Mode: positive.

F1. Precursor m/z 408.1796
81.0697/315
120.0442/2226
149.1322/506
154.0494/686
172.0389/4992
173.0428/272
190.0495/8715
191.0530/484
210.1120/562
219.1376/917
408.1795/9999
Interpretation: Peaks explained: 219.1376 C14H19O2+, 210.1120 C11H16NO3+, 190.0495 C10H8NO3+, 172.0389 C10H6NO2+, 154.0494 C7H8NO3+, 120.0442 C7H6NO+. Best ion formula, uncertain: C24H26NO5+. Retention time: 387 s.

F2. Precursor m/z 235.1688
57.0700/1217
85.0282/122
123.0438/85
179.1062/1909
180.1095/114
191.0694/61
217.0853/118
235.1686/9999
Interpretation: Likely 3,5-Ditert-butyl-4-hydroxybenzaldehyde, CC(C)(C)c1cc(C=O)cc(C(C)(C)C)c1O (C15H22O2, [M+H]+). Retention time: 388 s.
Possible structures for C15H22O2 [M+H]+ (probability): 3,5-Ditert-butyl-4-hydroxybenzaldehyde, CC(C)(C)c1cc(C=O)cc(C(C)(C)C)c1O, p=0.88 | 3,5-Di-tert-butylsalicylaldehyde, CC(C)(C)c1cc(C=O)c(O)c(C(C)(C)C)c1, p=0.06 | none of these, p=0.06

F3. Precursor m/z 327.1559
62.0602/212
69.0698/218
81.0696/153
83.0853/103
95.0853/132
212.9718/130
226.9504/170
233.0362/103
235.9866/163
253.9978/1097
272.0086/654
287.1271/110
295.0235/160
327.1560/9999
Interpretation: Best ion formula, uncertain: C18H24NaO4+. Retention time: 389 s.

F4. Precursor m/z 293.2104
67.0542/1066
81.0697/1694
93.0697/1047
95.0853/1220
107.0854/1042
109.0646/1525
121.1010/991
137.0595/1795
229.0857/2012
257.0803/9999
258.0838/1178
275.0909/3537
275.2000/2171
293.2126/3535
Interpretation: The ion is C18H29O3+. Some main peaks are unassigned, so the spectrum may be mixed. Retention time: 390 s.

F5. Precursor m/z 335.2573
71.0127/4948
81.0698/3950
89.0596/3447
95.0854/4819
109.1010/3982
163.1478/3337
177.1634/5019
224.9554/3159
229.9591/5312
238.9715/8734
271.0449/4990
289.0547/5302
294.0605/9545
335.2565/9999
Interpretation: Best ion formula, uncertain: C21H35O3+. Retention time: 390 s.

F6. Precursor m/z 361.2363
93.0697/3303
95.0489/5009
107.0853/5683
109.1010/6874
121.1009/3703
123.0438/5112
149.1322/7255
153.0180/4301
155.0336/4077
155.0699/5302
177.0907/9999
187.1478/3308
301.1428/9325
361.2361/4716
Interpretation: C22H33O4+; most likely C22H32O4 as [M+H]+. No structure assigned. Retention time: 392 s.
Possible structures for C22H32O4 [M+H]+ (probability): COC1CCC2=C(CC3OC(C=C(C)CCC=C(C)C)CC3(C)O2)C1=O (in silico), p=0.05 | Guignardone Y, COC1CC(O)C2=C(CC3C(C(C)=CCC=C(C)C)CCC3(C)O2)C1=O, p=0.05 | COC1CCC(=O)C2=C1OC1(C)CC(C=C(C)CCC=C(C)C)OC1C2 (in silico), p=0.03 | none of these, p=0.87

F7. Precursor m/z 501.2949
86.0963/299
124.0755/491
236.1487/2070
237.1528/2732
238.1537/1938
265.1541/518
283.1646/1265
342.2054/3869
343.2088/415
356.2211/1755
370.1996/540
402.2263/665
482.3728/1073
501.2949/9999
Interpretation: Best ion formula, uncertain: C28H41N2O6+. Retention time: 392 s.

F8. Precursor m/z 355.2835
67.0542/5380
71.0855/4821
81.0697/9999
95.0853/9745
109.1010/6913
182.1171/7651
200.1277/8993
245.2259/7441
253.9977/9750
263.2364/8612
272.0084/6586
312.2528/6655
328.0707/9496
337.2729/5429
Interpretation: Main product ions: 263.2364 C18H31O+, 245.2259 C18H29+, 95.0853 C7H11+, 81.0697 C6H9+. The ion is C21H39O4+. Retention time: 392 s.

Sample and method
Organism or sample type: Alternaria
MS platform: Q Exactive
Material: fungal culture extract
Extract: ethyl acetate
Method: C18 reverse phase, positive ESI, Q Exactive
Time: 3 weeks
Study: Chemical and Genetic Fungal Diversity
MassIVE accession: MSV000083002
